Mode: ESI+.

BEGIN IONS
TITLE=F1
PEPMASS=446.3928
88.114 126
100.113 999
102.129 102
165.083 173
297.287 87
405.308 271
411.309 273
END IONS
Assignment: Small ions: 102.129 C6H16N+, 100.113 C6H14N+. RT = 2.7 min

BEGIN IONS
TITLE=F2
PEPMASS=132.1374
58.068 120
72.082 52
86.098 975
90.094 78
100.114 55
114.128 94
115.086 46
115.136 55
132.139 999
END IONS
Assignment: Ion formula C7H18NO+; adduct and structure open. A better scan would help confirm this. RT = 2.8 min

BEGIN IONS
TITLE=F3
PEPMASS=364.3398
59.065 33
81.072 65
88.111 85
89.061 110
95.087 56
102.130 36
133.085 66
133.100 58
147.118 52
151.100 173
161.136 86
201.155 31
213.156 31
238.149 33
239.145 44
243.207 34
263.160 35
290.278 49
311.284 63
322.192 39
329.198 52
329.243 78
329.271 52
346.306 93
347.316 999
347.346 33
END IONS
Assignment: [M+NH4]+ of C20H42O4; a weak lead is 2-[2-(2-tetradecoxyethoxy)ethoxy]ethanol, CCCCCCCCCCCCCCOCCOCCOCCO or something close to it. Class: Organooxygen compounds. A better scan would help confirm this. RT = 2.8 min.
Structure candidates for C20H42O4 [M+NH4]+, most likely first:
  64% 2-[2-(2-tetradecoxyethoxy)ethoxy]ethanol, CCCCCCCCCCCCCCOCCOCCOCCO
  36% none of these
Assigned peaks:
  347.316 C20H43O4+

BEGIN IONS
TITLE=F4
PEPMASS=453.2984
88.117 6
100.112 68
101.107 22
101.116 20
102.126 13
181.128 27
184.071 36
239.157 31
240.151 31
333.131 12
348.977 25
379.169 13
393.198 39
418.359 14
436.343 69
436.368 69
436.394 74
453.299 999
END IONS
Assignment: Small ions: 101.107 C5H13N2+, 100.112 C6H14N+. RT = 2.8 min

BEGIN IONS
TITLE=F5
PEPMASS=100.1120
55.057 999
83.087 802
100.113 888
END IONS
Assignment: Ion formula C6H14N+; adduct and structure open. RT = 2.8 min

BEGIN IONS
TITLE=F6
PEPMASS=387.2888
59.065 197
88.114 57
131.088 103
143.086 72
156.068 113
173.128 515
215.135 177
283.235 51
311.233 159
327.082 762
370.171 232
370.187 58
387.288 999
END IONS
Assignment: Tentative composition C25H39O3+. Another ion of the same compound would help confirm this. RT = 2.9 min

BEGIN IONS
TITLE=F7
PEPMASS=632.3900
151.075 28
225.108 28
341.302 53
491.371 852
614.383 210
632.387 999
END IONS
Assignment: Mass differences fit H2O to 614.383, C2H8NO4P to 491.371. Ranked ion formulas (unconfirmed): C34H54N3O8+ (score 0.10, explains 96%). RT = 2.9 min

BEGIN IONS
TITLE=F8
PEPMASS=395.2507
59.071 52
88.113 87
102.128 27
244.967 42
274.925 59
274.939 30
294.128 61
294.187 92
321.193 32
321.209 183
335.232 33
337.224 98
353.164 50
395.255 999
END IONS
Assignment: Mass differences fit C2H4O2 to 335.232. Small ions: 102.128 C6H16N+. RT = 2.9 min

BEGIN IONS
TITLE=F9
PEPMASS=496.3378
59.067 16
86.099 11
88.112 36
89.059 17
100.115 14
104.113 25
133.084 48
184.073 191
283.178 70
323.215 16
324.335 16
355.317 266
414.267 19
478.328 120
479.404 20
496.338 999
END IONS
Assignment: Ion formula C24H51NO7P+; adduct and structure open. A better scan would help confirm this. RT = 3.0 min

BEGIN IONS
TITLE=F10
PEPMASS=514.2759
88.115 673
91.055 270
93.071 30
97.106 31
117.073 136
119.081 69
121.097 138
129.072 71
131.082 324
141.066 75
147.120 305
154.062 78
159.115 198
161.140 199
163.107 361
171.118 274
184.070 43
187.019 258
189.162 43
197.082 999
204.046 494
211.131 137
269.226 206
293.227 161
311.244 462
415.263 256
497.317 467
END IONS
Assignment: Small ions: 161.140 C6H17N4O+, 141.066 C6H9N2O2+, 119.081 C4H11N2O2+, 91.055 C7H7+. Possible markers: 91.055 (benzyl or tropylium). RT = 3.0 min

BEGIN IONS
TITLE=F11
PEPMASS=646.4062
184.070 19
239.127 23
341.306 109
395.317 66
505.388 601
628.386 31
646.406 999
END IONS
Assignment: Tentative composition C33H61NO9P+. RT = 3.0 min.
Assigned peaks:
  646.406 precursor
  505.388 C31H53O5+
  395.317 C24H43O4+
  341.306 C21H41O3+

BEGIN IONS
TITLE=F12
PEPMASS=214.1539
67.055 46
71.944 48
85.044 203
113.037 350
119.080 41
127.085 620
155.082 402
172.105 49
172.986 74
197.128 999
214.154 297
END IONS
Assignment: Tentative composition C10H20N3O2+. This spectrum alone may not be enough to confirm it. RT = 3.0 min.
Assigned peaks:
  214.154 precursor
  197.128 C10H17N2O2+
  155.082 C7H11N2O2+
  67.055 C5H7+

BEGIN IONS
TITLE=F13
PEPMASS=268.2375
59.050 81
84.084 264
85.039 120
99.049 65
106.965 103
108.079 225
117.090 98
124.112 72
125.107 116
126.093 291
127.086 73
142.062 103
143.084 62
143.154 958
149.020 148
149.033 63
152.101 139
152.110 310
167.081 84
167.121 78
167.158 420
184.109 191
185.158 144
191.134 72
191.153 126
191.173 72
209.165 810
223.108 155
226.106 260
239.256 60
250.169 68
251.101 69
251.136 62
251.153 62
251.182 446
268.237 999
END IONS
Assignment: Mass differences fit C3H9N to 209.165. Small ions: 143.154 C8H19N2+, 125.107 C7H13N2+, 124.112 C8H14N+, 85.039 C3H5N2O+, 59.050 C3H7O+. RT = 3.0 min

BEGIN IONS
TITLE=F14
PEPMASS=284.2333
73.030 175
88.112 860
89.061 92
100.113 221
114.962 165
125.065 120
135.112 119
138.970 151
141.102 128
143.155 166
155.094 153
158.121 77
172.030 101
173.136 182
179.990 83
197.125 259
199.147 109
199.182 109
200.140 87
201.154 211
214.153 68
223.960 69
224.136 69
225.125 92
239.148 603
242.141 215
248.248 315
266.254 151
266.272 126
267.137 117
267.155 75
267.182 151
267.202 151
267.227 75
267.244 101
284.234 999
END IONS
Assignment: Small ions: 135.112 C5H15N2O2+, 88.112 C5H14N+. RT = 3.0 min

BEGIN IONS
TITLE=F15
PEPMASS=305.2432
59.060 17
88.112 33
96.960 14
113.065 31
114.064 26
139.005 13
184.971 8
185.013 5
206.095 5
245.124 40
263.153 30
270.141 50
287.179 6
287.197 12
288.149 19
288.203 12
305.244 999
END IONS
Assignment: Tentative composition C18H34NaO2+. Another ion of the same compound would help confirm this. RT = 3.0 min

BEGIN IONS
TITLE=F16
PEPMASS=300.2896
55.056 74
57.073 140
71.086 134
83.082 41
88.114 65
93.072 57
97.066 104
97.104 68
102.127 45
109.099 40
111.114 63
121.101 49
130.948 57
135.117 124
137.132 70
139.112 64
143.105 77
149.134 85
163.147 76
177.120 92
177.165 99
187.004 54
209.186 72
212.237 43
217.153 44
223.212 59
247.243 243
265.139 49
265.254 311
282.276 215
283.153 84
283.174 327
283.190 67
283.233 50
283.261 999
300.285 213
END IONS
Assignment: Ion formula C18H38NO2+; adduct and structure open. A better scan would help confirm this. RT = 3.1 min

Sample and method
Run type: pooled QC
Dataset: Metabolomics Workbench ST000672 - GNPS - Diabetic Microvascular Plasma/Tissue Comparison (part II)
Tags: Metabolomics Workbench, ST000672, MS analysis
